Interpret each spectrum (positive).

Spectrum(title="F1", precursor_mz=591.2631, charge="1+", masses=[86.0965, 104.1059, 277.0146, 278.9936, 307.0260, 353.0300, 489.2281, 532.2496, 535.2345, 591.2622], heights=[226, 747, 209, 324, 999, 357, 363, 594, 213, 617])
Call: Low-mass fragments fit 86.0965 C5H12N+.

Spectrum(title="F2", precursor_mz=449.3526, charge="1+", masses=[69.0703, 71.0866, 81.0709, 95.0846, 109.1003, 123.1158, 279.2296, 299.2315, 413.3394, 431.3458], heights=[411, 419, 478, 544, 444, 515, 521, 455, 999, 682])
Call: Not annotated.

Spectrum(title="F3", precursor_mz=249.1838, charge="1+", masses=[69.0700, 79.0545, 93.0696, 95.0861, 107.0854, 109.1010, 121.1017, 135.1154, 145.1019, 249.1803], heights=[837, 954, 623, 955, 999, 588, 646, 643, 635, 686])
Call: Low-mass fragments fit 109.1010 C8H13+, 107.0854 C8H11+, 93.0696 C7H9+, 79.0545 C6H7+, 69.0700 C5H9+.

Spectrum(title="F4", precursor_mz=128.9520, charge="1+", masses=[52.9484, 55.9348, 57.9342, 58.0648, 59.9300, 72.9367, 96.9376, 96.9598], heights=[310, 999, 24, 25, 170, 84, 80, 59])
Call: Reads as inorganic or metal-containing ion.

Spectrum(title="F5", precursor_mz=367.2837, charge="1+", masses=[69.0694, 97.1008, 109.1020, 215.1784, 233.1880, 247.2037, 303.2620, 313.2510, 331.2621, 349.2704], heights=[136, 120, 128, 257, 134, 132, 119, 165, 999, 172], annotation=["C5H9+", "C7H13+", "C8H13+", "", "", "", "", "", "C22H35O2+", ""])
Call: Best ion formula, uncertain: C22H39O4+.

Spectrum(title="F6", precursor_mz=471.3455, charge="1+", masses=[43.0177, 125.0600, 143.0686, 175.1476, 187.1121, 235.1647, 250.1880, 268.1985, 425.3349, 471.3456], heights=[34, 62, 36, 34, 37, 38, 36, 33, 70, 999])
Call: Low-mass fragments fit 43.0177 C2H3O+.

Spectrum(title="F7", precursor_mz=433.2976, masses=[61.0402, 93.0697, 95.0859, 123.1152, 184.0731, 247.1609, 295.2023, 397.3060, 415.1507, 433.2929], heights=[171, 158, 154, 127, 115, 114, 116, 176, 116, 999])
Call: Low-mass fragments fit 95.0859 C7H11+, 93.0697 C7H9+.

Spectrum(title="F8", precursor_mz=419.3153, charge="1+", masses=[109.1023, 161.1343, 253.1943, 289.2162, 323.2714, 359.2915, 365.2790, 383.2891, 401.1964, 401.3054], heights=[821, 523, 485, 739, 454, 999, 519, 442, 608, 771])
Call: Mass differences fit H2O to 401.3054.

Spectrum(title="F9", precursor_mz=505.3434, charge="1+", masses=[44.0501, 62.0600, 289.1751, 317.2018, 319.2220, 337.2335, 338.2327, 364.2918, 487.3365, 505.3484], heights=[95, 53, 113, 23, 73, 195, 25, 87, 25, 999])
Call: Low-mass fragments fit 62.0600 C2H8NO+.

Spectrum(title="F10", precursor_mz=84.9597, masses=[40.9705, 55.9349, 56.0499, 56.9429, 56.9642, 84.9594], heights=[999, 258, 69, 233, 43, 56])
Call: Reads as inorganic or metal-containing ion.

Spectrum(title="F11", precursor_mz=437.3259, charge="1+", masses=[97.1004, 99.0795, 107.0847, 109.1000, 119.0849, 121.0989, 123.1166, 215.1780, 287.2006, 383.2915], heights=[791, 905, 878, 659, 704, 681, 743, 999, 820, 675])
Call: Low-mass fragments fit 123.1166 C9H15+, 119.0849 C9H11+.

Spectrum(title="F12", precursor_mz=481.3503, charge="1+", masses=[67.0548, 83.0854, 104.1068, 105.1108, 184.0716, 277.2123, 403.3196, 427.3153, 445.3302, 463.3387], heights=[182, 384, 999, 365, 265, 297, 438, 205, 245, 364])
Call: Mass differences fit H2O to 463.3387. Low-mass fragments fit 104.1068 C5H14NO+, 83.0854 C6H11+. Commonly read as 104.1068 (choline), though other structures fit.

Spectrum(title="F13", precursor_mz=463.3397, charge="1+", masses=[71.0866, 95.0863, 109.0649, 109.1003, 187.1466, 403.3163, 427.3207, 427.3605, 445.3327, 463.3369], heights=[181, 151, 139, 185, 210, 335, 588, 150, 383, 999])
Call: Low-mass fragments fit 109.0649 C7H9O+.

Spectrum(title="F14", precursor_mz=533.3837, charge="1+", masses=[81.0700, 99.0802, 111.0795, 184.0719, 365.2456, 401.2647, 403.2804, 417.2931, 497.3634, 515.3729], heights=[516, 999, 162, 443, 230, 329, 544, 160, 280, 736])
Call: Mass differences fit H2O to 515.3729. Low-mass fragments fit 99.0802 C6H11O+, 81.0700 C6H9+.

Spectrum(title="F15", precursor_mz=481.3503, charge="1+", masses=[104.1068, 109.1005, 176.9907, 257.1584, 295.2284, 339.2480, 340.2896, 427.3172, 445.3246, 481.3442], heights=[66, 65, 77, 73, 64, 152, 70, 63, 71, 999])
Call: Mass differences fit 3 H2O to 427.3172. Low-mass fragments fit 109.1005 C8H13+, 104.1068 C5H14NO+. Commonly read as 104.1068 (choline), though other structures fit.

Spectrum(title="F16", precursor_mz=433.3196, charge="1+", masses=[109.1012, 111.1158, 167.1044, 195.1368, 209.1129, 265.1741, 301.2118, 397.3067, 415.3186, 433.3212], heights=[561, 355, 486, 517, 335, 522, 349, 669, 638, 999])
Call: Low-mass fragments fit 109.1012 C8H13+.

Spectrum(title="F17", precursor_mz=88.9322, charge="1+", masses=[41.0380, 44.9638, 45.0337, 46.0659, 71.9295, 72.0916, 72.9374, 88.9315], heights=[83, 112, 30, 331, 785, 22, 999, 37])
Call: Reads as inorganic or metal-containing ion.

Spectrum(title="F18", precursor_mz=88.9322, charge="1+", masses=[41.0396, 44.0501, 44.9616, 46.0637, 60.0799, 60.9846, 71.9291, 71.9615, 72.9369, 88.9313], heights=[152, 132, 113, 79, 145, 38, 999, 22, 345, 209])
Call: Reads as inorganic or metal-containing ion.

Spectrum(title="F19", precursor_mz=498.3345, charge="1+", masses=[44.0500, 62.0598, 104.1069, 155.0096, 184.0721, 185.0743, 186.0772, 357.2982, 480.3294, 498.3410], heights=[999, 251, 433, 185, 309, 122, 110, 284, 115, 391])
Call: Low-mass fragments fit 104.1069 C5H14NO+, 62.0598 C2H8NO+. Commonly read as 104.1069 (choline), though other structures fit.

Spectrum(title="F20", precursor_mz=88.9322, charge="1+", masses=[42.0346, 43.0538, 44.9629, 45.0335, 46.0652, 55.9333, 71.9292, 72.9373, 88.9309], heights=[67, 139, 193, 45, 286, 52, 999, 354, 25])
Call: Reads as inorganic or metal-containing ion.

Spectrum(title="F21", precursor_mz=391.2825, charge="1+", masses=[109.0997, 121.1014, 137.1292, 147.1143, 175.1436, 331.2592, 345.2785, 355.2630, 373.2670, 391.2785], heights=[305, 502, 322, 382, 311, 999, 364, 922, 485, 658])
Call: Low-mass fragments fit 121.1014 C9H13+.

Spectrum(title="F22", precursor_mz=470.3474, charge="1+", masses=[69.0692, 71.0858, 99.0788, 125.0598, 133.1015, 143.0701, 151.1110, 203.1805, 249.1838, 267.1947], heights=[161, 207, 133, 999, 291, 621, 278, 141, 389, 195], annotation=["C5H9+", "C5H11+", "", "C7H9O2+", "C10H13+", "C7H11O3+", "C10H15O+", "", "C16H25O2+", "C16H27O3+"])
Call: C26H48NO6+; most likely C26H44O6 as [M+NH4]+. No structure assigned.

Spectrum(title="F23", precursor_mz=331.2627, charge="1+", masses=[43.0548, 67.0544, 81.0693, 83.0862, 91.0545, 95.0846, 105.0692, 119.0864, 131.0854, 331.2636], heights=[380, 922, 725, 450, 749, 480, 999, 559, 582, 532], annotation=["C3H7+", "C5H7+", "C6H9+", "C6H11+", "C7H7+", "C7H11+", "C8H9+", "", "C10H11+", "C22H35O2+ precursor"])
Call: C22H35O2+; most likely C22H34O2 as [M+H]+. No structure assigned.

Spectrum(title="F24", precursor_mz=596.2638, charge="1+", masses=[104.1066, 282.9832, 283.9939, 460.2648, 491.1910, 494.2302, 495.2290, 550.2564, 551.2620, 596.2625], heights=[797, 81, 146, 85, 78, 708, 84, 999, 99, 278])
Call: Mass differences fit CH2O2 to 550.2564. Low-mass fragments fit 104.1066 C5H14NO+. Commonly read as 104.1066 (choline), though other structures fit.

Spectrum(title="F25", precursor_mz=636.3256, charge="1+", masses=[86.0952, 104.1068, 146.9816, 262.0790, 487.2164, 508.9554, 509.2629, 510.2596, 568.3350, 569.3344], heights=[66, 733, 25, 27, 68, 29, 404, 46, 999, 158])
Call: Low-mass fragments fit 104.1068 C5H14NO+. Commonly read as 104.1068 (choline), though other structures fit. Tentative formulas, best first: C33H47N3NaO8+, score 0.14.

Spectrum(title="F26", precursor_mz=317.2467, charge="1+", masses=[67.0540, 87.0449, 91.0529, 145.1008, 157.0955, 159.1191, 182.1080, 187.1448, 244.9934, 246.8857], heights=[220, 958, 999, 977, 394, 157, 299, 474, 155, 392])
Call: Best ion formula, uncertain: C21H33O2+. A better scan would help confirm this.

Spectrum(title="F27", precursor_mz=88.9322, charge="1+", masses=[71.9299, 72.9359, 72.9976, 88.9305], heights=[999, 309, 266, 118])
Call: Reads as inorganic or metal-containing ion. A better scan would help confirm this.

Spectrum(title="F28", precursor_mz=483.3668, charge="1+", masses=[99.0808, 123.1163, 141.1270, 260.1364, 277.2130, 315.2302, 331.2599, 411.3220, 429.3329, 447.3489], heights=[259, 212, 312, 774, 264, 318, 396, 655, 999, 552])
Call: Low-mass fragments fit 141.1270 C9H17O+, 123.1163 C9H15+.

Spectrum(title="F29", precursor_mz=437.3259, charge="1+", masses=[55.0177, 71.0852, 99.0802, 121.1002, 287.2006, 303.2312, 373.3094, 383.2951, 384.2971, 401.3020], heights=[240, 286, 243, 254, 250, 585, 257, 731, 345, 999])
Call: Best ion formula, uncertain: C26H45O5+.

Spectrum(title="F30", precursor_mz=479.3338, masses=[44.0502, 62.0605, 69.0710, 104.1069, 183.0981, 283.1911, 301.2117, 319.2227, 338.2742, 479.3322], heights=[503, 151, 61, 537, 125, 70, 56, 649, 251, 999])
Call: Low-mass fragments fit 104.1069 C5H14NO+. Commonly read as 104.1069 (choline), though other structures fit.

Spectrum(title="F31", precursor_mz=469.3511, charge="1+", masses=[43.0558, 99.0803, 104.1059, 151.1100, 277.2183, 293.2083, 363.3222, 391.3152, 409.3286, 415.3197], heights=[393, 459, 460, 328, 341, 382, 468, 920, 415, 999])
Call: Mass differences fit 3 H2O to 415.3197, C2H4O2 to 409.3286. Low-mass fragments fit 99.0803 C6H11O+.

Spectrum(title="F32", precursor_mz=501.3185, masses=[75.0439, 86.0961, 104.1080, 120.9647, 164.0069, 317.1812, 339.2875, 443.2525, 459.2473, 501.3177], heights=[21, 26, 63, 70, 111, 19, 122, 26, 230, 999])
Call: Low-mass fragments fit 86.0961 C5H12N+, 75.0439 C3H7O2+.

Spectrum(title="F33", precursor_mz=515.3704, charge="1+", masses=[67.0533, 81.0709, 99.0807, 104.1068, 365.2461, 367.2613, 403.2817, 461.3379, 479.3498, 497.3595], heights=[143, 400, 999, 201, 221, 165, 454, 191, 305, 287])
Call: Mass differences fit H2O to 497.3595, 2 H2O to 479.3498, 3 H2O to 461.3379. Low-mass fragments fit 104.1068 C5H14NO+, 99.0807 C6H11O+. Commonly read as 104.1068 (choline), though other structures fit.

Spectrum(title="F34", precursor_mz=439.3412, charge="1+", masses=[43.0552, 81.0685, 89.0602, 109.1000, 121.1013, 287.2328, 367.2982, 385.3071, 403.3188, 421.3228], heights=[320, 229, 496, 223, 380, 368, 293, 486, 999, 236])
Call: Best ion formula, uncertain: C26H47O5+.

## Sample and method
Species: Homo sapiens
Mass spectrometer: 6545 Q-TOF LC/MS
Study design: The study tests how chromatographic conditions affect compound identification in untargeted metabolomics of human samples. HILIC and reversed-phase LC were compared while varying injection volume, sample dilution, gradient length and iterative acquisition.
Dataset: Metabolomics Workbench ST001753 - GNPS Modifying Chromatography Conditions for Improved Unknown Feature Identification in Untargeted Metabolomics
